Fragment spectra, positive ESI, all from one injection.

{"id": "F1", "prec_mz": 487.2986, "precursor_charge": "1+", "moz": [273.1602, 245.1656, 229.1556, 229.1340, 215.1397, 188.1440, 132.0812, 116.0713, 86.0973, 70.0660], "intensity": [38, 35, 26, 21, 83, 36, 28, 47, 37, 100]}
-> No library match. No confident formula. Low-mass fragments fit 132.0812 C9H10N+, 116.0713 C5H10NO2+, 86.0973 C5H12N+. Possible markers: 86.0973 (leucine or isoleucine immonium). RT = 6.7 min

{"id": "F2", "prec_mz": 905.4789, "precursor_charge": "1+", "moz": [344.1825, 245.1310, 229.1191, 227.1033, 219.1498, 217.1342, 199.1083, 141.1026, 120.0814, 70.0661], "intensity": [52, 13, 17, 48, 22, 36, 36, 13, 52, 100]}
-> Likely CC(NC(=O)C(NC(=O)C(N)Cc1ccccc1)C(C)C)C(=O)N1CCCC1C(=O)NC(Cc1ccccc1)C(=O)N1CCCC1C(=O)NC(CCC(=O)O)C(=O)NC(C(=O)O)C(C)C or a close isomer (C46H64N8O11, [M+H]+). RT = 6.3 min.
Structure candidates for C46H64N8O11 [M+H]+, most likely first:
- CC(NC(=O)C(NC(=O)C(N)Cc1ccccc1)C(C)C)C(=O)N1CCCC1C(=O)NC(Cc1ccccc1)C(=O)N1CCCC1C(=O)NC(CCC(=O)O)C(=O)NC(C(=O)O)C(C)C 74%
- none of these 26%
Fragment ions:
- 344.1825 = C15H26N3O6+
- 229.1191 = C10H17N2O4+
- 227.1033 = C10H15N2O4+
- 219.1498 = C13H19N2O+
- 217.1342 = C13H17N2O+
- 199.1083 = C9H15N2O3+
- 141.1026 = C7H13N2O+
- 120.0814 = C8H10N+
- 70.0661 = C4H8N+

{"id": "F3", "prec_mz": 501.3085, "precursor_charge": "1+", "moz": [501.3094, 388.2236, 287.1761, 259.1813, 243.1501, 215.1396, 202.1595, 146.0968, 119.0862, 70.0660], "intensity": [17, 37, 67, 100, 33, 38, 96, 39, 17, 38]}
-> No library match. Candidate ion formulas, none certain: C27H41N4O5+, score 0.24. Low-mass fragments fit 146.0968 C10H12N+, 119.0862 C9H11+. RT = 7.7 min

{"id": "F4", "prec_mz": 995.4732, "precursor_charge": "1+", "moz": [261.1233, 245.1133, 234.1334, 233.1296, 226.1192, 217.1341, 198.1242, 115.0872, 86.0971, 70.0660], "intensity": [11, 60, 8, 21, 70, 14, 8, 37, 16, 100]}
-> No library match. No confident formula. Low-mass fragments fit 115.0872 C5H11N2O+, 86.0971 C5H12N+. Possible markers: 86.0971 (leucine or isoleucine immonium). RT = 6.4 min

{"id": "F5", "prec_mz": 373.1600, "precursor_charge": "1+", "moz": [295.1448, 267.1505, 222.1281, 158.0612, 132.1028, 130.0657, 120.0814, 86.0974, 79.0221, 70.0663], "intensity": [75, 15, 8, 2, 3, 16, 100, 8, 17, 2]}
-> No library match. Candidate ion formulas, none certain: C20H25N2O3S+, score 0.23. Low-mass fragments fit 130.0657 C9H8N+, 120.0814 C8H10N+. Possible markers: 130.0657 (indole methylene), 120.0814 (phenylalanine immonium). RT = 7.0 min

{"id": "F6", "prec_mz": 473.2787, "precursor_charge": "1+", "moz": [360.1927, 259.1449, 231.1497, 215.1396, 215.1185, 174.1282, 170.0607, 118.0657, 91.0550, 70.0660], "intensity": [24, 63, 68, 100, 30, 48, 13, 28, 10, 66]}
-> Best ion formula, uncertain: C25H37N4O5+. RT = 6.7 min.
Fragment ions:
- 360.1927 = C19H26N3O4+
- 259.1449 = C15H19N2O2+
- 231.1497 = C14H19N2O+
- 215.1396 = C10H19N2O3+
- 215.1185 = C13H15N2O+
- 174.1282 = C12H16N+
- 170.0607 = C11H8NO+
- 118.0657 = C8H8N+
- 91.0550 = C7H7+
- 70.0660 = C4H8N+

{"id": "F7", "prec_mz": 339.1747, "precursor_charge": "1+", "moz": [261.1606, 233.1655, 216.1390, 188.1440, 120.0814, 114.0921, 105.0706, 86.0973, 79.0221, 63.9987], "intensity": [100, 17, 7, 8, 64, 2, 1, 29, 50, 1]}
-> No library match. No confident formula. Low-mass fragments fit 120.0814 C8H10N+, 86.0973 C5H12N+. Possible markers: 120.0814 (phenylalanine immonium), 86.0973 (leucine or isoleucine immonium). RT = 6.5 min

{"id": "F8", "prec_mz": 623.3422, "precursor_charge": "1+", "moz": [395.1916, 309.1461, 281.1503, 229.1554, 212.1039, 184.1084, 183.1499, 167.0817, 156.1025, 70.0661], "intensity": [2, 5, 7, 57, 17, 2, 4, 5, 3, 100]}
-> Best ion formula, uncertain: C29H47N6O9+. RT = 6.9 min.
Fragment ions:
- 281.1503 = C14H21N2O4+
- 229.1554 = C11H21N2O3+
- 212.1039 = C9H14N3O3+
- 183.1499 = C10H19N2O+
- 167.0817 = C8H11N2O2+
- 70.0661 = C4H8N+

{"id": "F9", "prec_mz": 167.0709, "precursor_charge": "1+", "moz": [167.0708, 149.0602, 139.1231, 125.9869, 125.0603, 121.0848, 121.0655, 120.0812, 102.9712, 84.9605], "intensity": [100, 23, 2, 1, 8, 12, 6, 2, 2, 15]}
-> [M+H]+ of C9H10O3; best candidate, uncertain: Paeonol, COc1ccc(C(C)=O)c(O)c1. RT = 7.8 min.
Structure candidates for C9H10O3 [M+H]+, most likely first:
- Paeonol, COc1ccc(C(C)=O)c(O)c1 68%
- 2'-Hydroxy-5'-methoxyacetophenone, COc1ccc(O)c(C(C)=O)c1 5%
- COc1cccc(O)c1C(C)=O 5%
- none of these 22%
Fragment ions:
- 167.0708 = C9H11O3+ precursor
- 149.0602 = C9H9O2+
- 125.0603 = C7H9O2+
- 121.0655 = C8H9O+

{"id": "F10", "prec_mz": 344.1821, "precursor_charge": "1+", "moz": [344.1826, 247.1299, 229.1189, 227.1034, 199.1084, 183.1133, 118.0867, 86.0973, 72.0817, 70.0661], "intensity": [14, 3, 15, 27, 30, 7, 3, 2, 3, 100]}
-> [M+H]+ of C15H25N3O6; a weak lead is Pro-Glu-Val, CC(C)C(NC(=O)C(CCC(=O)O)NC(=O)C1CCCN1)C(=O)O or something close to it. RT = 6.3 min.
Structure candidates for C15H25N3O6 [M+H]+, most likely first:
- Pro-Glu-Val, CC(C)C(NC(=O)C(CCC(=O)O)NC(=O)C1CCCN1)C(=O)O 67%
- none of these 33%
Fragment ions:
- 344.1826 = C15H26N3O6+ precursor
- 229.1189 = C10H17N2O4+
- 227.1034 = C10H15N2O4+
- 199.1084 = C9H15N2O3+
- 183.1133 = C9H15N2O2+
- 70.0661 = C4H8N+

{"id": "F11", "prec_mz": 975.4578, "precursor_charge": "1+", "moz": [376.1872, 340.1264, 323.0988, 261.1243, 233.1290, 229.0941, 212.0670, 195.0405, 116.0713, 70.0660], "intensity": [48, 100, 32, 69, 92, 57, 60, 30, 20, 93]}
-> Ion C47H63N10O13+, likely [M+H]+ of C47H62N10O13; structure open. RT = 6.6 min.
Fragment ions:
- 376.1872 = C19H26N3O5+
- 340.1264 = C13H18N5O6+
- 261.1243 = C14H17N2O3+
- 233.1290 = C13H17N2O2+
- 229.0941 = C8H13N4O4+
- 212.0670 = C8H10N3O4+
- 195.0405 = C8H7N2O4+
- 116.0713 = C5H10NO2+
- 70.0660 = C4H8N+

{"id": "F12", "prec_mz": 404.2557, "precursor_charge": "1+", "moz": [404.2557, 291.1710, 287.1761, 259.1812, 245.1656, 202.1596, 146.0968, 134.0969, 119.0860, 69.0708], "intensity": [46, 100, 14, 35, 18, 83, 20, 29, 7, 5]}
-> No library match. Candidate ion formulas, none certain: C22H34N3O4+, score 0.87. The first would be C22H33N3O4 as [M+H]+. If C22H34N3O4+: peaks explained: 291.1710 C16H23N2O3+, 287.1761 C17H23N2O2+, 259.1812 C16H23N2O+, 245.1656 C15H21N2O+, 202.1596 C14H20N+, 146.0968 C10H12N+, 134.0969 C9H12N+, 119.0860 C9H11+, 69.0708 C5H9+. RT = 7.6 min

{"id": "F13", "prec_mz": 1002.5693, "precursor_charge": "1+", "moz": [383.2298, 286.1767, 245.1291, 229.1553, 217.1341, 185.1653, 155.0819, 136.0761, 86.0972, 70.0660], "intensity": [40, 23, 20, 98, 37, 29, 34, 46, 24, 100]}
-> Best ion formula, uncertain: C52H76N9O11+. RT = 6.7 min.
Fragment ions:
- 286.1767 = C13H24N3O4+
- 245.1291 = C14H17N2O2+
- 229.1553 = C11H21N2O3+
- 217.1341 = C13H17N2O+
- 185.1653 = C10H21N2O+
- 155.0819 = C7H11N2O2+
- 136.0761 = C8H10NO+
- 86.0972 = C5H12N+
- 70.0660 = C4H8N+

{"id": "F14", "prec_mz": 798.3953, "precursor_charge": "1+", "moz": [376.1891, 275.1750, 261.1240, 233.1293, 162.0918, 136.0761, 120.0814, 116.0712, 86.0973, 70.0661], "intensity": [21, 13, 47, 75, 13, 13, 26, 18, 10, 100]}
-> Best ion formula, uncertain: C40H56N5O12+. RT = 7.1 min.
Fragment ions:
- 376.1891 = C19H26N3O5+
- 275.1750 = C14H21N5O+•
- 261.1240 = C14H17N2O3+
- 233.1293 = C13H17N2O2+
- 162.0918 = C10H12NO+
- 136.0761 = C8H10NO+
- 120.0814 = C8H10N+
- 116.0712 = C5H10NO2+
- 86.0973 = C5H12N+
- 70.0661 = C4H8N+

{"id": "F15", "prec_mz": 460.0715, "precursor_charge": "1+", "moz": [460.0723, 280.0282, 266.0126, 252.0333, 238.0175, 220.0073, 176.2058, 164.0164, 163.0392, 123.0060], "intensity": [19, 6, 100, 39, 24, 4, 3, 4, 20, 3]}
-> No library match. Candidate ion formulas, none certain: C15H19NNaO14+, score 0.59. The first would be C15H19NO14 as [M+Na]+. If C15H19NNaO14+: assigned ions: 280.0282 C6H11NNaO10+, 266.0126 C5H9NNaO10+, 252.0333 C5H11NNaO9+, 238.0175 C4H9NNaO9+, 220.0073 C4H7NNaO8+, 163.0392 C9H7O3+. RT = 7.9 min

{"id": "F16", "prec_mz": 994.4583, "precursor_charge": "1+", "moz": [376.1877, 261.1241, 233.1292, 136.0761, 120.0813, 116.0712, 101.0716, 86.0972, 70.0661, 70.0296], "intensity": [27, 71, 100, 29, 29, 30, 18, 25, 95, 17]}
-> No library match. No confident formula. Low-mass fragments fit 136.0761 C8H10NO+, 120.0813 C8H10N+, 116.0712 C5H10NO2+, 101.0716 C4H9N2O+, 86.0972 C5H12N+. Possible markers: 136.0761 (tyrosine immonium), 120.0813 (phenylalanine immonium). RT = 6.3 min

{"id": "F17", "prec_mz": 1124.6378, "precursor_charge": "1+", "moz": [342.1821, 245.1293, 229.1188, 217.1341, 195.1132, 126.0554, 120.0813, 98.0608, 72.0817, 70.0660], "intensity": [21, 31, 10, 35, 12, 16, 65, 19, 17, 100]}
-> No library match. No confident formula. Low-mass fragments fit 126.0554 C6H8NO2+, 120.0813 C8H10N+, 98.0608 C5H8NO+. Possible markers: 120.0813 (phenylalanine immonium). RT = 6.3 min

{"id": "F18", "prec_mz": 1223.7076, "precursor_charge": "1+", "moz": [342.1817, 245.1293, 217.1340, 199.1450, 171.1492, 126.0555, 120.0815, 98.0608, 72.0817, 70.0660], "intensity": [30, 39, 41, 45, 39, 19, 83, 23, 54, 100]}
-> Best ion formula, uncertain: C60H95N12O15+. RT = 6.7 min.
Fragment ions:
- 342.1817 = C19H24N3O3+
- 245.1293 = C14H17N2O2+
- 217.1340 = C13H17N2O+
- 199.1450 = C10H19N2O2+
- 171.1492 = C9H19N2O+
- 126.0555 = C6H8NO2+
- 120.0815 = C8H10N+
- 98.0608 = C5H8NO+
- 72.0817 = C4H10N+
- 70.0660 = C4H8N+

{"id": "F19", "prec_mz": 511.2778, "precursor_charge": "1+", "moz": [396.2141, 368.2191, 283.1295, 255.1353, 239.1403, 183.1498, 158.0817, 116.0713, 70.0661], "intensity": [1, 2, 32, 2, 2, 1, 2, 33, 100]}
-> Ion C24H39N4O8+, likely [M+H]+ of C24H38N4O8; structure open. A better scan would help confirm this. RT = 7.3 min.
Fragment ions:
- 283.1295 = C13H19N2O5+
- 116.0713 = C5H10NO2+
- 70.0661 = C4H8N+

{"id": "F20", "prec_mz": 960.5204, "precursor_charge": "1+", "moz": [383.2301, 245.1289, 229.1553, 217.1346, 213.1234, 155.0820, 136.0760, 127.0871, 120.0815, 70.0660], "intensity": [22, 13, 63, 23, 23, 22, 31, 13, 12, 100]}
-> Ion C49H70N9O11+, likely [M+H]+ of C49H69N9O11; structure open. RT = 6.3 min.
Fragment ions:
- 245.1289 = C14H17N2O2+
- 229.1553 = C11H21N2O3+
- 217.1346 = C13H17N2O+
- 213.1234 = C10H17N2O3+
- 155.0820 = C7H11N2O2+
- 136.0760 = C8H10NO+
- 127.0871 = C6H11N2O+
- 120.0815 = C8H10N+
- 70.0660 = C4H8N+

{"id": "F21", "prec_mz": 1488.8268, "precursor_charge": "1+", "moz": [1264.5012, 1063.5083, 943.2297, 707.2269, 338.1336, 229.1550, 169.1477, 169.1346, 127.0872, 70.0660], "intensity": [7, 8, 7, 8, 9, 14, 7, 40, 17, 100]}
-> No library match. No confident formula. Low-mass fragments fit 169.1346 C9H17N2O+, 127.0872 C6H11N2O+. RT = 6.9 min

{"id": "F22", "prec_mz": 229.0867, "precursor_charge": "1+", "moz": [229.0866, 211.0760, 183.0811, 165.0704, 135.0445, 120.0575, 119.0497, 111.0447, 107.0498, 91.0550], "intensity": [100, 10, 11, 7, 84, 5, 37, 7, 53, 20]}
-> Likely O=C1C=C(C=Cc2ccc(O)cc2)C=C(O)C1 (C14H12O3, [M+H]+). RT = 6.8 min.
Structure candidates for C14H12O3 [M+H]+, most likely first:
- O=C1C=C(C=Cc2ccc(O)cc2)C=C(O)C1 75%
- none of these 25%
Fragment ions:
- 229.0866 = C14H13O3+ precursor
- 211.0760 = C14H11O2+
- 183.0811 = C13H11O+
- 165.0704 = C13H9+
- 135.0445 = C8H7O2+
- 119.0497 = C8H7O+
- 111.0447 = C6H7O2+
- 107.0498 = C7H7O+
- 91.0550 = C7H7+ benzyl/tropylium

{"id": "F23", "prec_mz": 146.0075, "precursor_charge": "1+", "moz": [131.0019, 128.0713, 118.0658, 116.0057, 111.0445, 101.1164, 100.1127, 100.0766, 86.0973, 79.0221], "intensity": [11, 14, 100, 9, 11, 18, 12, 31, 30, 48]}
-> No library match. No confident formula. RT = 7.6 min

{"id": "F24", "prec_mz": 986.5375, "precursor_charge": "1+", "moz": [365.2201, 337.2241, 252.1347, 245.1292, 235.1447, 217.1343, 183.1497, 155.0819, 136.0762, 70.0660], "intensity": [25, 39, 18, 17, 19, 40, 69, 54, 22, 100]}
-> [M+H]+ of C51H71N9O11; a weak lead is CCC(C)C(NC(=O)C1CCCN1C(=O)CNC(=O)C1CCCN1C(=O)C(Cc1ccccc1)NC(=O)C1CCCN1C(=O)C(Cc1ccc(O)cc1)NC(=O)C(N)C(C)C)C(=O)N1CCCC1C(=O)O or something close to it. RT = 6.5 min.
Structure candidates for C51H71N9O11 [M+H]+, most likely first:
- CCC(C)C(NC(=O)C1CCCN1C(=O)CNC(=O)C1CCCN1C(=O)C(Cc1ccccc1)NC(=O)C1CCCN1C(=O)C(Cc1ccc(O)cc1)NC(=O)C(N)C(C)C)C(=O)N1CCCC1C(=O)O 35%
- none of these 65%
Fragment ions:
- 252.1347 = C12H18N3O3+
- 245.1292 = C14H17N2O2+
- 235.1447 = C13H19N2O2+
- 217.1343 = C13H17N2O+
- 183.1497 = C10H19N2O+
- 155.0819 = C7H11N2O2+
- 136.0762 = C8H10NO+
- 70.0660 = C4H8N+

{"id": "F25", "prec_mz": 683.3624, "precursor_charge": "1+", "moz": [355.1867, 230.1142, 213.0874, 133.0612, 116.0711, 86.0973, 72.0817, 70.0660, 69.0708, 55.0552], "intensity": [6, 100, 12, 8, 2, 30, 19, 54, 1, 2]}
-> Best ion formula, uncertain: C31H51N6O11+. RT = 7.4 min.
Fragment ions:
- 230.1142 = C9H16N3O4+
- 213.0874 = C9H13N2O4+
- 133.0612 = C4H9N2O3+
- 86.0973 = C5H12N+
- 72.0817 = C4H10N+
- 70.0660 = C4H8N+

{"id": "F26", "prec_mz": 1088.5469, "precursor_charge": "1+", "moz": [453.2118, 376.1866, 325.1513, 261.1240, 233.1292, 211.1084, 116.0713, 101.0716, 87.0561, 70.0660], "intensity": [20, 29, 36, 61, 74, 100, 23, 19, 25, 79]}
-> Best ion formula, uncertain: C53H74N11O14+. RT = 7.2 min.
Fragment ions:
- 261.1240 = C14H17N2O3+
- 233.1292 = C13H17N2O2+
- 211.1084 = C10H15N2O3+
- 116.0713 = C5H10NO2+
- 101.0716 = C4H9N2O+
- 87.0561 = C3H7N2O+
- 70.0660 = C4H8N+

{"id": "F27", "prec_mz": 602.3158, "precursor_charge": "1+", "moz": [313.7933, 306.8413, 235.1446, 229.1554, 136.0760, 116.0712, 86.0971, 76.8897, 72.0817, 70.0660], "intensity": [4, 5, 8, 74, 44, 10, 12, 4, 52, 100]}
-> Best ion formula, uncertain: C25H44N7O10+. This spectrum alone may not be enough to confirm it. RT = 6.4 min.
Fragment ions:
- 235.1446 = C13H19N2O2+
- 229.1554 = C11H21N2O3+
- 136.0760 = C8H10NO+
- 116.0712 = C5H10NO2+
- 86.0971 = C5H12N+
- 72.0817 = C4H10N+
- 70.0660 = C4H8N+

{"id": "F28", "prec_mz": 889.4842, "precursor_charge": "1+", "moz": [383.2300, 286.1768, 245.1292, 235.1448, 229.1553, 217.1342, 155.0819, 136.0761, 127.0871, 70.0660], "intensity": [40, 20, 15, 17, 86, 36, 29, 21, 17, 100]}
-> [M+H]+ of C46H64N8O10; a weak lead is CCC(C)C(NC(=O)C1CCCN1C(=O)CNC(=O)C1CCCN1C(=O)C(Cc1ccccc1)NC(=O)C1CCCN1C(=O)C(Cc1ccc(O)cc1)NC(=O)C(N)C(C)C)C(=O)O or something close to it. Class: Carboxylic acids and derivatives. RT = 6.3 min.
Structure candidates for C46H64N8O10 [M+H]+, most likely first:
- CCC(C)C(NC(=O)C1CCCN1C(=O)CNC(=O)C1CCCN1C(=O)C(Cc1ccccc1)NC(=O)C1CCCN1C(=O)C(Cc1ccc(O)cc1)NC(=O)C(N)C(C)C)C(=O)O 23%
- CCC(C)C(NC(=O)C1CCCN1C(=O)CNC(=O)C1CCCN1C(=O)C(Cc1ccccc1)NC(=O)C1CCCN1C(=O)C(NC(=O)C(N)Cc1ccc(O)cc1)C(C)C)C(=O)O (in silico) 3%
- none of these 74%
Fragment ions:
- 286.1768 = C13H24N3O4+
- 245.1292 = C14H17N2O2+
- 235.1448 = C13H19N2O2+
- 229.1553 = C11H21N2O3+
- 217.1342 = C13H17N2O+
- 155.0819 = C7H11N2O2+
- 136.0761 = C8H10NO+
- 127.0871 = C6H11N2O+
- 70.0660 = C4H8N+

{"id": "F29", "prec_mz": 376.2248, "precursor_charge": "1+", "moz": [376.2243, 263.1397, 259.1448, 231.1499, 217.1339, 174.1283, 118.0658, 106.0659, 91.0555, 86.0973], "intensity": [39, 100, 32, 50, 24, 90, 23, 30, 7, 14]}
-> Best ion formula, uncertain: C20H30N3O4+. RT = 6.5 min.
Fragment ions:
- 376.2243 = C20H30N3O4+ precursor
- 263.1397 = C14H19N2O3+
- 259.1448 = C15H19N2O2+
- 231.1499 = C14H19N2O+
- 217.1339 = C13H17N2O+
- 174.1283 = C12H16N+
- 118.0658 = C8H8N+
- 106.0659 = C7H8N+
- 91.0555 = C7H7+
- 86.0973 = C5H12N+

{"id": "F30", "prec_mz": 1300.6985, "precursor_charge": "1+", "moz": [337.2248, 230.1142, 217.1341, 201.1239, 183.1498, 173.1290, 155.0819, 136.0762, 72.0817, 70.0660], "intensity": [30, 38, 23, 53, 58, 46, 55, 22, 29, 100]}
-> Best ion formula, uncertain: C64H94N13O16+. RT = 6.5 min.
Fragment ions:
- 337.2248 = C17H29N4O3+
- 230.1142 = C9H16N3O4+
- 217.1341 = C13H17N2O+
- 201.1239 = C9H17N2O3+
- 183.1498 = C10H19N2O+
- 173.1290 = C8H17N2O2+
- 155.0819 = C7H11N2O2+
- 136.0762 = C8H10NO+
- 72.0817 = C4H10N+
- 70.0660 = C4H8N+

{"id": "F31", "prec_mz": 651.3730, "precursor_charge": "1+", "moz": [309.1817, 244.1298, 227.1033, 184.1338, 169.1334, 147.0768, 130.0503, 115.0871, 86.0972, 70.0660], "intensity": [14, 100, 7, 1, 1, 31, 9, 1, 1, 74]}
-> Best ion formula, uncertain: C31H51N6O9+. RT = 7.7 min.
Fragment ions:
- 309.1817 = C16H25N2O4+
- 244.1298 = C10H18N3O4+
- 227.1033 = C10H15N2O4+
- 147.0768 = C5H11N2O3+
- 130.0503 = C5H8NO3+
- 70.0660 = C4H8N+

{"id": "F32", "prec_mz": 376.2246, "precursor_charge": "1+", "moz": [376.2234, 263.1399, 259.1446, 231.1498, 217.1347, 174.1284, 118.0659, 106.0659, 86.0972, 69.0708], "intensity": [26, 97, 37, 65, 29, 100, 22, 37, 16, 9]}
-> Best ion formula, uncertain: C20H30N3O4+. Class: Carboxylic acids and derivatives. RT = 6.8 min.
Fragment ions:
- 376.2234 = C20H30N3O4+ precursor
- 263.1399 = C14H19N2O3+
- 259.1446 = C15H19N2O2+
- 231.1498 = C14H19N2O+
- 217.1347 = C13H17N2O+
- 174.1284 = C12H16N+
- 118.0659 = C8H8N+
- 106.0659 = C7H8N+
- 86.0972 = C5H12N+
- 69.0708 = C5H9+

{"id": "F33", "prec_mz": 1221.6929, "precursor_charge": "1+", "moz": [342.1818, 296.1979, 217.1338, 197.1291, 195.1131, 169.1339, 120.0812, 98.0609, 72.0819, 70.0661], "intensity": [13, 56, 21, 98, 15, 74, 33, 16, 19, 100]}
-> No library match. No confident formula. Low-mass fragments fit 169.1339 C9H17N2O+, 120.0812 C8H10N+, 98.0609 C5H8NO+. Possible markers: 120.0812 (phenylalanine immonium). RT = 6.6 min

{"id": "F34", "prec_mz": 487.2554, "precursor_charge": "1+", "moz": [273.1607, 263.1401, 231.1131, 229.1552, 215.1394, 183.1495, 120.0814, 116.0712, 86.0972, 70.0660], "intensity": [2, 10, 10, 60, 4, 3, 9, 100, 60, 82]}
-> Best ion formula, uncertain: C25H35N4O6+. RT = 6.8 min.
Structure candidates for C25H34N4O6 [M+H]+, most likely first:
- CC(C)CC(NC(=O)C(Cc1ccccc1)NC(=O)C1CCC(=O)N1)C(=O)N1CCCC1C(=O)O (in silico) 14%
- none of these 86%
Fragment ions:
- 263.1401 = C14H19N2O3+
- 231.1131 = C13H15N2O2+
- 229.1552 = C11H21N2O3+
- 215.1394 = C10H19N2O3+
- 120.0814 = C8H10N+
- 116.0712 = C5H10NO2+
- 86.0972 = C5H12N+
- 70.0660 = C4H8N+

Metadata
Source: Akkermansia muciniphila
Instrument: Q Exactive
Sample metadata: method: C18 reverse phase, positive ESI, Q Exactive; strain: ATCC BAA-835; extract: methanol-water 1:1; treatment: chemical mixture added; time: 6 h
Title: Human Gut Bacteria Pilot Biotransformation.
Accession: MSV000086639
